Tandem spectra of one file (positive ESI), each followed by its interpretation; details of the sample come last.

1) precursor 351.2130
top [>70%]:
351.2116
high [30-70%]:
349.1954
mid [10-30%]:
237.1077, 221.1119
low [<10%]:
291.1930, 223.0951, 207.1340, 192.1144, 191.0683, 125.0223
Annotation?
Tentative formulas, best first: C15H31N2O7+ (70% of fragment height). Neutral losses: C2H4O2 to 291.1930. Retention 355 s.

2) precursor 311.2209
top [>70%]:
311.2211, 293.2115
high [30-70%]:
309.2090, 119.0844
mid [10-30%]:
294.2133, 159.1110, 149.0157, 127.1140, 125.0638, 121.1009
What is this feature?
Best ion formula, uncertain: C18H31O4+. Some main peaks are unassigned, so the spectrum may be mixed. Retention 355 s.

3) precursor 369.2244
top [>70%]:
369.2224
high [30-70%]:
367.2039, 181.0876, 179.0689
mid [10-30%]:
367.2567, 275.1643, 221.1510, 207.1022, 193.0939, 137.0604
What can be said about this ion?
Not annotated. Retention 357 s.

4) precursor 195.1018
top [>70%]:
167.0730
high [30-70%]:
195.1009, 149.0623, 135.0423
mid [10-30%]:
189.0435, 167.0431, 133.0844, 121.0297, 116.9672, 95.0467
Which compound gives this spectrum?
Likely formula C11H14O3 ([M+H]+, ion C11H15O3+). Some main peaks are unassigned, so the spectrum may be mixed. Retention 358 s.

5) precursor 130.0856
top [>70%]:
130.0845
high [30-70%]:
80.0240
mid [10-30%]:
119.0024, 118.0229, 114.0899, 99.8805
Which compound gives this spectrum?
Best ion formula, uncertain: C6H12NO2+. Retention 360 s.

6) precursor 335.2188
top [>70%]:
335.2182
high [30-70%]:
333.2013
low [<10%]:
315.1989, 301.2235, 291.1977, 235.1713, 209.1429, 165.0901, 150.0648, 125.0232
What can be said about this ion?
Best ion formula, uncertain: C18H32NaO4+. Retention 361 s.

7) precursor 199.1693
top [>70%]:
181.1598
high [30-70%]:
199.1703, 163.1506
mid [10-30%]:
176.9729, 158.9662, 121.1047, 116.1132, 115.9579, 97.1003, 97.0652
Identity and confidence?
Likely formula C12H22O2 ([M+H]+, ion C12H23O2+). Retention 362 s.

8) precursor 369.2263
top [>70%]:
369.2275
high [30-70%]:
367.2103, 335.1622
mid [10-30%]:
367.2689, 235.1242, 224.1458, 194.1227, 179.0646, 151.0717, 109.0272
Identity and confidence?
Not annotated. Retention 363 s.

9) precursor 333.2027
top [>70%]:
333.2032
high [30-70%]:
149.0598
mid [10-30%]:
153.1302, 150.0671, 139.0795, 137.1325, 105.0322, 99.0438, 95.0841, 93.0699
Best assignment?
Best ion formula, uncertain: C18H30NaO4+. This ion alone may not settle the call. Retention 363 s.

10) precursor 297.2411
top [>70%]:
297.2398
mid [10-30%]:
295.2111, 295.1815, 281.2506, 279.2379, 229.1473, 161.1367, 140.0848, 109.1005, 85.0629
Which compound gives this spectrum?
Best ion formula, uncertain: C18H33O3+. This scan alone may not settle the call. Some main peaks are unassigned, so the spectrum may be mixed. Retention 365 s.

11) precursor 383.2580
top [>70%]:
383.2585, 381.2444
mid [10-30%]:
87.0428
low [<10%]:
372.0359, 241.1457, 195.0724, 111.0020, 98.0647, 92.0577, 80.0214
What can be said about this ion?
Best ion formula, uncertain: C25H35O3+. Retention 368 s.

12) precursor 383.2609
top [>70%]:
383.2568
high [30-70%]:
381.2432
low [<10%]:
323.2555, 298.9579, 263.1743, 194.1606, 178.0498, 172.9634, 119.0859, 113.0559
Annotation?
Small ions: 119.0859 C9H11+. Retention 369 s.

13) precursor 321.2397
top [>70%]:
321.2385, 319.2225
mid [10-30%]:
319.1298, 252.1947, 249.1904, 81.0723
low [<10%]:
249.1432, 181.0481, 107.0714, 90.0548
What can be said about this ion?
Small ions: 90.0548 C3H8NO2+. Retention 370 s.

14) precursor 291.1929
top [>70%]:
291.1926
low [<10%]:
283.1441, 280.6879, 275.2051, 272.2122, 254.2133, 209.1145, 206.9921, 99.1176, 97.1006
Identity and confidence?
Best ion formula, uncertain: C16H28NaO3+. This ion alone may not settle the call. Retention 371 s.

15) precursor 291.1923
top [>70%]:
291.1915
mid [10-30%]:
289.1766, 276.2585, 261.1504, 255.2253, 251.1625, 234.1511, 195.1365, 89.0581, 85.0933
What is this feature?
Best ion formula, uncertain: C16H28NaO3+. This ion alone may not settle the call. Retention 372 s.

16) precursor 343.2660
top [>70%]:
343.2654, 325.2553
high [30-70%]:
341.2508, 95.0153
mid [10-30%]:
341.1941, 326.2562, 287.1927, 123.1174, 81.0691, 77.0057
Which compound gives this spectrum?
Best ion formula, uncertain: C23H35O2+. This scan alone may not settle the call. Retention 374 s.

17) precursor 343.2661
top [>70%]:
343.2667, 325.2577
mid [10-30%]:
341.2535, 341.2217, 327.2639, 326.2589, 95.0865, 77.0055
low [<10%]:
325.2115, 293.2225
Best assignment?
Tentative formulas, best first: C20H39O2S+ (44% of fragment height). Small ions: 95.0865 C7H11+. Retention 376 s.

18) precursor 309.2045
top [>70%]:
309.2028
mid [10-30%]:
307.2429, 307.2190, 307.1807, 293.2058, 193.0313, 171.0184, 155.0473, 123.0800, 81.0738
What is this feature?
Best ion formula, uncertain: C18H29O4+. The call may need more than this one scan. Retention 376 s.

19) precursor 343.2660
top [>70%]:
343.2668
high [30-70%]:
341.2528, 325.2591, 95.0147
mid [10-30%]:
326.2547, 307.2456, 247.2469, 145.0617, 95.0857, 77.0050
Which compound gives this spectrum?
Neutral losses: 2 H2O to 307.2456. Small ions: 95.0857 C7H11+. Retention 377 s.

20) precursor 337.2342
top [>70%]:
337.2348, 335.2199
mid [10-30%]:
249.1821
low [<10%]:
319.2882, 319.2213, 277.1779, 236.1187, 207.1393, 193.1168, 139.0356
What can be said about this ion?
Best ion formula, uncertain: C18H34NaO4+. Retention 377 s.

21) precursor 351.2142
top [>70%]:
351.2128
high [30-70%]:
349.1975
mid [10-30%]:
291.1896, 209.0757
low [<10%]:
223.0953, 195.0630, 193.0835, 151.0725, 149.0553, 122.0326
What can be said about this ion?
Unassigned. Retention 378 s.

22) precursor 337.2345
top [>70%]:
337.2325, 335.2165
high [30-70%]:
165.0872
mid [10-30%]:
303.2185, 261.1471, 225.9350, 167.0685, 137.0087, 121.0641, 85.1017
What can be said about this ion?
Best ion formula, uncertain: C18H34NaO4+. This ion alone may not settle the call. Retention 378 s.

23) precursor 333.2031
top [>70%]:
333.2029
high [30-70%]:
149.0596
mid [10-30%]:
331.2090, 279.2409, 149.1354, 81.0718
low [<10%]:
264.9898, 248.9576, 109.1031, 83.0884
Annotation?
Best ion formula, uncertain: C18H30NaO4+. This ion alone may not settle the call. Retention 378 s.

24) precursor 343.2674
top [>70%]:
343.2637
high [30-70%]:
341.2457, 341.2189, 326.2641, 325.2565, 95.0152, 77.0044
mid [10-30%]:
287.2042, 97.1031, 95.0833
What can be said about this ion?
Neutral losses: H2O to 325.2565, C4H8 to 287.2042. Retention 379 s.

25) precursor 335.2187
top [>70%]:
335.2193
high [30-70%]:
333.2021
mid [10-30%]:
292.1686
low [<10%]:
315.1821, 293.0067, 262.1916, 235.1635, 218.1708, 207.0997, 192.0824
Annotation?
Best ion formula, uncertain: C20H31O4+. This scan alone may not settle the call. Retention 380 s.

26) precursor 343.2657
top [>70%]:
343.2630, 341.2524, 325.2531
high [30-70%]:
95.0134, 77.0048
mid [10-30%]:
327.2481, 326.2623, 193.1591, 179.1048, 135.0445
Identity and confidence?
Best ion formula, uncertain: C23H35O2+. This scan alone may not settle the call. Some main peaks are unassigned, so the spectrum may be mixed. Retention 380 s.

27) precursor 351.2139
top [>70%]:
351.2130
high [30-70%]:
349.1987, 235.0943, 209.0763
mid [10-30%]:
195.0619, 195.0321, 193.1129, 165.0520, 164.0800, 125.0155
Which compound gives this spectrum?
Unassigned. Retention 381 s.

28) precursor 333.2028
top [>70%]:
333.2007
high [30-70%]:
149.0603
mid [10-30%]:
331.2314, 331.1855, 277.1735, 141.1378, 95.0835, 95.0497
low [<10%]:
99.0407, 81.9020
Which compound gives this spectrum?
Best ion formula, uncertain: C18H30NaO4+. This ion alone may not settle the call. Retention 381 s.

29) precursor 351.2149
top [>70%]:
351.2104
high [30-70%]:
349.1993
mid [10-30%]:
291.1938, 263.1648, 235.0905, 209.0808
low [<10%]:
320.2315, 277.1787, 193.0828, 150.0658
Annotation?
Neutral losses: C2H4O2 to 291.1938. Retention 381 s.

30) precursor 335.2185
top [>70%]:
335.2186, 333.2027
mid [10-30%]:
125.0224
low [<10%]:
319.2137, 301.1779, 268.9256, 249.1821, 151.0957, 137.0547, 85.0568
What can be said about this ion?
Likely formula C18H32O4 ([M+Na]+, ion C18H32NaO4+). Retention 382 s.

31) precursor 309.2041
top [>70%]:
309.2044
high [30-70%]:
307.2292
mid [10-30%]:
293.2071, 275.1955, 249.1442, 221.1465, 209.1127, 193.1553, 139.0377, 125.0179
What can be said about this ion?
No annotation. Retention 382 s.

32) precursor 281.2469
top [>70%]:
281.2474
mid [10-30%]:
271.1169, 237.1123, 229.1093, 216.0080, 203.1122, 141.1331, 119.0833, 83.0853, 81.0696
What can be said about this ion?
Best ion formula, uncertain: C18H33O2+. Some main peaks are unassigned, so the spectrum may be mixed. Retention 382 s.

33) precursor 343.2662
top [>70%]:
343.2663 [precursor], 325.2568 [C20H37OS+ loss of H2O]
high [30-70%]:
341.2509
mid [10-30%]:
327.2699, 326.2507, 323.2496, 95.0148 [C2H7O2S+], 77.0029
low [<10%]:
309.2104, 171.0826 [C9H15OS+ loss of C11H24O]
What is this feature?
Best ion formula, uncertain: C20H39O2S+. Retention 383 s.

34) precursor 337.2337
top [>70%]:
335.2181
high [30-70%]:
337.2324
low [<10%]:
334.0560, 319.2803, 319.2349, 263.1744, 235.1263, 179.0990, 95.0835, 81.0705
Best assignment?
Best ion formula, uncertain: C18H34NaO4+. The call may need more than this one scan. Retention 383 s.

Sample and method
Mass spectrometer: maXis
Run type: blank
Title: CalTech murine model autism study
